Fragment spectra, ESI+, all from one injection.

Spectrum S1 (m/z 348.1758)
86.0962 42 C5H12N+
120.0606 12
129.1021 10 C6H13N2O+
141.0986 17
153.0703 6 C12H9+ loss of C2H17N3O7
156.1017 8 C8H14NO2+ loss of C6H12N2O5
183.1169 6
185.1731 8
201.1237 100 C9H17N2O3+ loss of C5H9NO4
216.0911 12
217.1039 10
229.1207 35 C13H15N3O+•
230.1265 11
233.1498 6 C10H21N2O4+ loss of C4H5NO3
234.1384 6
243.1304 9
330.1656 13 C14H24N3O6+ loss of H2O
331.1619 8
-> Best ion formula, uncertain: C14H26N3O7+. RT = 2.0 min.
Candidates for C14H25N3O7 [M+H]+, with the chance of each: Asp-Leu-Thr, CC(C)CC(NC(=O)C(N)CC(=O)O)C(=O)NC(C(=O)O)C(C)O, p=0.14; Asp-Ile-Thr, CCC(C)C(NC(=O)C(N)CC(=O)O)C(=O)NC(C(=O)O)C(C)O, p=0.08; Ile-Asp-Thr, CCC(C)C(N)C(=O)NC(CC(=O)O)C(=O)NC(C(=O)O)C(C)O, p=0.06; Leu-Asp-Thr, CC(C)CC(N)C(=O)NC(CC(=O)O)C(=O)NC(C(=O)O)C(C)O, p=0.04; none of these, p=0.68

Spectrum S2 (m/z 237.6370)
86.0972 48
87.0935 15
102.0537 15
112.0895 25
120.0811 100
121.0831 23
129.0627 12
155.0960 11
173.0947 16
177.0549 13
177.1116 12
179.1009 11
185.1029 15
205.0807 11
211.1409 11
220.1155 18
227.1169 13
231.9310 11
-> Not annotated. RT = 2.1 min

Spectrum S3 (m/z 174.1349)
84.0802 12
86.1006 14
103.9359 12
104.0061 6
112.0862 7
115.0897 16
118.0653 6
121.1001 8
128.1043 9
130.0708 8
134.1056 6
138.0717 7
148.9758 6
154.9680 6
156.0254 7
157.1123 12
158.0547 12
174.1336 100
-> Best ion formula, uncertain: C6H16N5O+. The call may need more than this one scan. RT = 2.1 min

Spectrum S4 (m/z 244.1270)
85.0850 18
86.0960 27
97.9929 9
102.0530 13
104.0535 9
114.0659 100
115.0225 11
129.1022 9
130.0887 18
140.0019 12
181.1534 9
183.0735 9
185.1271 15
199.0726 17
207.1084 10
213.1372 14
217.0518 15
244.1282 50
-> Small ions: 114.0659 C4H8N3O+, 86.0960 C5H12N+. RT = 2.1 min

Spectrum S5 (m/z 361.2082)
84.0443 11 C4H6NO+
86.0966 15 C5H12N+
119.0815 24 C4H11N2O2+
129.1024 8 C6H13N2O+
132.1043 20
147.0766 7 C5H11N2O3+
148.0594 10
159.0901 13
195.0737 16
197.1309 7
199.1795 12 C11H23N2O+ loss of C4H6N2O5
202.1207 13
230.1126 100 C9H16N3O4+ loss of C6H13NO2
242.1472 12
283.1351 8
343.1968 9 C15H27N4O5+ loss of H2O
359.2429 26
361.2068 55 C15H29N4O6+ (precursor)
-> Best ion formula, uncertain: C15H29N4O6+. RT = 2.3 min.
Candidates for C15H28N4O6 [M+H]+, with the chance of each: Thr-Gln-Ile, CCC(C)C(NC(=O)C(CCC(N)=O)NC(=O)C(N)C(C)O)C(=O)O, p=0.08; Gln-Thr-Ile, CCC(C)C(NC(=O)C(NC(=O)C(N)CCC(N)=O)C(C)O)C(=O)O, p=0.07; Gln-Thr-Leu, CC(C)CC(NC(=O)C(NC(=O)C(N)CCC(N)=O)C(C)O)C(=O)O, p=0.06; Thr-Gln-Leu, CC(C)CC(NC(=O)C(CCC(N)=O)NC(=O)C(N)C(C)O)C(=O)O, p=0.03; none of these, p=0.76

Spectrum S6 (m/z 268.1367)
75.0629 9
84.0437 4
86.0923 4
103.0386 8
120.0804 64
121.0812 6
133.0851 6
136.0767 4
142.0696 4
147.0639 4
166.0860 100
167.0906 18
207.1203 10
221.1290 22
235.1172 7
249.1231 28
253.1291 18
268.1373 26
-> Tentative formulas, best first: C14H22NO2S+ (42% of fragment height). Small ions: 120.0804 C8H10N+. RT = 2.3 min

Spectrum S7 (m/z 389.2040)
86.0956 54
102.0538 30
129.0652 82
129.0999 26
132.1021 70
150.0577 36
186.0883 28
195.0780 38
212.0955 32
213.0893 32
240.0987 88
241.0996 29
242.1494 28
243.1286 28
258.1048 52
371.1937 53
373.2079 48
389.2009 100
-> Neutral losses: H2O to 371.1937. Small ions: 129.0652 C5H9N2O2+, 86.0956 C5H12N+. RT = 2.3 min

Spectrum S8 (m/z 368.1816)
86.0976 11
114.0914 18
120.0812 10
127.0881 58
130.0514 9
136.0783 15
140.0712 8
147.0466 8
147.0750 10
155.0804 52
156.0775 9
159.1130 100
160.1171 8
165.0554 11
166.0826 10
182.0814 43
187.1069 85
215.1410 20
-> Small ions: 140.0712 C7H10NO2+, 120.0812 C8H10N+. RT = 2.3 min

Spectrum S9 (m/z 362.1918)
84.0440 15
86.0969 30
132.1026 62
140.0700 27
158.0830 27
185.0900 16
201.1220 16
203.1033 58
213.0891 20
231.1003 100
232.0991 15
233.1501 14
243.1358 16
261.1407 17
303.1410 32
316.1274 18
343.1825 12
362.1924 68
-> Tentative formulas, best first: C15H28N3O7+ (73% of fragment height). Neutral losses: C5H7NO3 to 233.1501. Small ions: 132.1026 C6H14NO2+, 86.0969 C5H12N+, 84.0440 C4H6NO+. RT = 2.4 min

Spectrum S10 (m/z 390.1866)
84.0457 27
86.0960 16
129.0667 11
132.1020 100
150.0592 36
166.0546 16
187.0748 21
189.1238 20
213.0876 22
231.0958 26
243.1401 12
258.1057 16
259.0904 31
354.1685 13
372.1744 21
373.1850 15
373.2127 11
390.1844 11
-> Small ions: 86.0960 C5H12N+. RT = 2.4 min

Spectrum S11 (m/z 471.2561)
129.0641 8
141.0658 5 C6H9N2O2+
155.0870 3
169.1349 3
183.1474 2
186.0876 18 C7H12N3O3+
215.1391 100 C10H19N2O3+
216.1408 8
217.1404 2
229.1222 2
231.1684 4
257.1248 12 C10H17N4O4+
326.1823 3
469.2394 2
471.2583 28 C20H35N6O7+ (precursor)
-> Best ion formula, uncertain: C20H35N6O7+. Class: Polypeptides. RT = 2.4 min

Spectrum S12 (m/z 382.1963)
84.0457 12
155.0858 12 C12H11+
156.0753 16
166.0869 22 C9H12NO2+
173.0886 10
173.1262 43
182.0804 54 C9H12NO3+
188.1003 16
201.1235 100 C9H17N2O3+ loss of C9H11NO3
213.1174 13
215.1372 15
237.1282 12 C17H17O+ loss of CH11N3O5
244.1671 29
265.1170 16 C13H17N2O4+ loss of C5H11NO2
283.1284 56 C13H19N2O5+ loss of C5H9NO
365.2018 12
380.1967 10
382.1964 28 C18H28N3O6+ (precursor)
-> Best ion formula, uncertain: C18H28N3O6+. RT = 2.4 min.
Candidates for C18H27N3O6 [M+H]+, with the chance of each: Val-Thr-Tyr, CC(C)C(N)C(=O)NC(C(=O)NC(Cc1ccc(O)cc1)C(=O)O)C(C)O, p=0.10; Ser-Ile-Tyr, CCC(C)C(NC(=O)C(N)CO)C(=O)NC(Cc1ccc(O)cc1)C(=O)O, p=0.08; Ser-Leu-Tyr, CC(C)CC(NC(=O)C(N)CO)C(=O)NC(Cc1ccc(O)cc1)C(=O)O, p=0.07; Thr-Val-Tyr, CC(C)C(NC(=O)C(N)C(C)O)C(=O)NC(Cc1ccc(O)cc1)C(=O)O, p=0.07; none of these, p=0.68

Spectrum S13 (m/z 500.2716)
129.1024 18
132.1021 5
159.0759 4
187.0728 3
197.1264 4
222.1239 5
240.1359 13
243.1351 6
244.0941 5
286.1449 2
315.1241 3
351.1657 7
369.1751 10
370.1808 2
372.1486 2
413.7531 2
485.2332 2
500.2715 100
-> Small ions: 159.0759 C6H11N2O3+. RT = 2.4 min

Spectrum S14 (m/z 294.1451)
86.0971 56 C5H12N+
101.0715 7 C4H9N2O+ loss of C10H11NO3
119.0508 8
120.0806 39 C8H10N+ loss of C6H10N2O4
121.0644 5 C8H9O+ loss of C6H11N3O3
121.0841 6
129.0676 11
129.1023 4 C6H13N2O+ loss of C8H7NO3
136.0751 100 C8H10NO+ loss of C6H10N2O3
137.0771 6
165.0548 5 C9H9O3+ loss of C5H11N3O
166.0873 35 C9H12NO2+ loss of C5H8N2O2
167.0919 16
182.0782 12
183.0831 4
223.1075 21 C11H15N2O3+ loss of C3H5NO
275.0950 8
294.1419 19 C14H20N3O4+ (precursor)
-> [M+H]+ of C14H19N3O4; a weak lead is Ala-Gly-Phe, CC(N)C(=O)NCC(=O)NC(Cc1ccccc1)C(=O)O or something close to it. RT = 2.4 min.
Candidates for C14H19N3O4 [M+H]+, with the chance of each: Ala-Gly-Phe, CC(N)C(=O)NCC(=O)NC(Cc1ccccc1)C(=O)O, p=0.36; none of these, p=0.64

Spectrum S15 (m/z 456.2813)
129.1036 33
130.1059 3
167.0839 3
195.1124 6 C10H15N2O2+
217.1555 8 C10H21N2O3+
222.1205 5 C6H16N5O4+
229.1579 4 C16H21O+
230.1125 3 C9H16N3O4+
240.1346 31 C11H18N3O3+
241.1379 5
245.1101 3
311.2038 7
339.2007 21
340.2115 3
353.1803 3 C16H25N4O5+ loss of C5H13NO
454.2098 3
454.2416 3
456.2816 100 C21H38N5O6+ (precursor)
-> Best ion formula, uncertain: C21H38N5O6+. RT = 2.5 min

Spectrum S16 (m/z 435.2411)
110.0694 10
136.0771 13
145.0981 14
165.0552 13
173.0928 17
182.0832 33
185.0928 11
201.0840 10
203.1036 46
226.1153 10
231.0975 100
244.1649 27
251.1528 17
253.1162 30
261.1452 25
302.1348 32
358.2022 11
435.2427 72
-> No confident match or formula. RT = 2.5 min

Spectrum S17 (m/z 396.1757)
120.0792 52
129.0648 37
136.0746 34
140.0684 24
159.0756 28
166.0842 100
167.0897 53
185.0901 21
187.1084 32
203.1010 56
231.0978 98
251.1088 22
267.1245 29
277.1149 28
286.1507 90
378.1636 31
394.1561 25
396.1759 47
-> Unknown. RT = 2.5 min

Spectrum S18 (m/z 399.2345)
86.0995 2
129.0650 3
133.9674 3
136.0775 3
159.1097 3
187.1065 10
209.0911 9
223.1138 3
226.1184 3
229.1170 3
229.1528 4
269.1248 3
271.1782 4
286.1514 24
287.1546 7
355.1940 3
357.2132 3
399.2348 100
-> No confident match or formula. RT = 2.5 min

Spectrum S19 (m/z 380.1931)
86.0971 14 C5H12N+
110.0710 24 C5H8N3+
120.0803 7 C8H10N+
130.1068 4
148.0836 7
176.0809 22
201.1231 6 C9H17N2O3+ loss of C8H9N3O2
215.1361 6
221.1024 56 C10H13N4O2+ loss of C7H13NO3
229.9195 6
246.1010 5
249.0978 62 C11H13N4O3+ loss of C6H13NO2
250.1041 10
269.1627 9
333.1042 6
377.8104 5
378.6575 4
380.1948 100 C17H26N5O5+ (precursor)
-> C17H26N5O5+; most likely C17H25N5O5 as [M+H]+. No structure assigned. Class: Polypeptides. RT = 2.5 min.
Candidates, with the chance of each: CCC(C)C(NC(=O)C(Cc1cnc[nH]1)NC(=O)C1CCC(=O)N1)C(=O)O as [M+H]+ (in silico), p=0.08; CC(C)CC(NC(=O)C(Cc1cnc[nH]1)NC(=O)C1CCC(=O)N1)C(=O)O as [M+H]+ (in silico), p=0.07; CCC(C)C(NC(=O)C(Cc1cnc[nH]1)NC(=O)C(N)CCC(=O)O)C(=O)O as [M+H-H2O]+, p=0.05; none of these, p=0.80

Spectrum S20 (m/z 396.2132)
86.0970 19 C5H12N+
101.0719 9 C4H9N2O+
116.0692 4
123.0426 4
136.0750 13 C8H10NO+
142.1221 6 C8H16NO+
143.1184 4 C7H15N2O+
156.0745 4
165.0584 4
182.0797 12
187.1433 100 C9H19N2O2+
188.1454 9
215.1391 75 C10H19N2O3+ loss of C9H11NO3
216.1480 8
295.1663 8 C15H23N2O4+ loss of C4H7NO2
336.1006 4
343.1725 4
396.2115 35 C19H30N3O6+ (precursor)
-> C19H30N3O6+; most likely C19H29N3O6 as [M+H]+. No structure assigned. Class: Polypeptides. RT = 2.6 min.
Candidates for C19H29N3O6 [M+H]+, with the chance of each: Thr-Leu-Tyr, CC(C)CC(NC(=O)C(N)C(C)O)C(=O)NC(Cc1ccc(O)cc1)C(=O)O, p=0.27; Thr-Ile-Tyr, CCC(C)C(NC(=O)C(N)C(C)O)C(=O)NC(Cc1ccc(O)cc1)C(=O)O, p=0.11; none of these, p=0.62

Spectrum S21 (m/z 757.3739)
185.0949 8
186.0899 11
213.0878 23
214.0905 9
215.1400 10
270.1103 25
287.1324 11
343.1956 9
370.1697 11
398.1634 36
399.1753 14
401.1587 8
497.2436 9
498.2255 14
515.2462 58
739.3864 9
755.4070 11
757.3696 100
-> No annotation. RT = 2.8 min

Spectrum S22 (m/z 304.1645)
116.0644 8
118.0654 11 C8H8N+ loss of C8H14N2O3
127.0845 9
130.0656 34 C9H8N+ loss of C7H14N2O3
132.0804 37 C9H10N+ loss of C7H12N2O3
143.0724 10 C10H9N+•
144.0809 28 C10H10N+ loss of C6H12N2O3
146.0632 23
159.0917 68 C10H11N2+ loss of C6H11NO3
160.0968 9
170.0601 15 C11H8NO+ loss of C5H14N2O2
171.0688 8
188.0715 57 C11H10NO2+ loss of C5H12N2O
189.0765 11
205.0977 89 C11H13N2O2+ loss of C5H9NO
206.1033 11
287.1421 42
304.1661 100 C16H22N3O3+ (precursor)
-> [M+H]+ of C16H21N3O3; a weak lead is tryptophylvaline, CC(C)C(NC(=O)C(N)Cc1c[nH]c2ccccc12)C(=O)O or something close to it. Class: Carboxylic acids and derivatives. RT = 2.8 min.
Candidates for C16H21N3O3 [M+H]+, with the chance of each: tryptophylvaline, CC(C)C(NC(=O)C(N)Cc1c[nH]c2ccccc12)C(=O)O, p=0.54; Val-trp, CC(C)C(N)C(=O)NC(Cc1c[nH]c2ccccc12)C(=O)O, p=0.11; none of these, p=0.35

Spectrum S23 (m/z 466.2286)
120.0803 100 C8H10N+
136.0756 40 C8H10NO+
157.0600 13 C6H9N2O3+
159.1079 16
174.0845 25
187.1129 22 C13H15O+
193.0995 12
202.0770 20 C16H10+•
207.1129 24 C11H15N2O2+
229.1542 19 C11H21N2O3+
235.1076 12 C12H15N2O3+
263.1395 16 C14H19N2O3+
265.1521 47
266.1600 24
281.1505 34 C14H21N2O4+ loss of C7H11N3O3
331.1390 16 C16H19N4O4+ loss of C5H13NO3
349.1477 60
466.2282 47 C21H32N5O7+ (precursor)
-> Best ion formula, uncertain: C21H32N5O7+. RT = 2.8 min

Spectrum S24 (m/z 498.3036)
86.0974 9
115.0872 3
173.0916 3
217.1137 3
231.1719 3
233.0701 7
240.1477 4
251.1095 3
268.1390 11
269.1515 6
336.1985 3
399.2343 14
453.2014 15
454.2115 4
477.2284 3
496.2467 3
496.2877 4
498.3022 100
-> Small ions: 173.0916 C7H13N2O3+, 115.0872 C5H11N2O+, 86.0974 C5H12N+. RT = 2.8 min

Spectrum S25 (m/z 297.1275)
84.0813 8 C5H10N+
104.0529 100 C4H10NS+ loss of C10H11NO3
110.0722 9
120.0809 26 C8H10N+ loss of C6H11NO3S
121.0810 7
128.0749 7
134.0630 6 C5H12NOS+ loss of C9H9NO2
136.0766 7 C8H10NO+ loss of C6H11NO2S
160.0430 17 C6H10NO2S+ loss of C8H11NO
166.0860 32 C9H12NO2+ loss of C5H9NOS
190.9630 7
203.1777 8
249.1251 12 C13H17N2O3+ loss of CH4S
250.1267 8
280.0972 8
287.1765 7
295.1695 8
297.1258 30 C14H21N2O3S+ (precursor)
-> [M+H]+ of C14H20N2O3S; probably H-Met-Phe-OH, CSCCC(N)C(=O)NC(Cc1ccccc1)C(=O)O or a near isomer. Class: Carboxylic acids and derivatives. RT = 2.8 min.
Candidates for C14H20N2O3S [M+H]+, with the chance of each: H-Met-Phe-OH, CSCCC(N)C(=O)NC(Cc1ccccc1)C(=O)O, p=0.84; none of these, p=0.16

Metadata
Source: Homo sapiens
Mass spectrometer: maXis
Study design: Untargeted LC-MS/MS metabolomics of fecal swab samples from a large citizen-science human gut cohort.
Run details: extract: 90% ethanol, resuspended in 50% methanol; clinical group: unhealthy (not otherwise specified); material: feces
Dataset: AmericanGut3K dataset
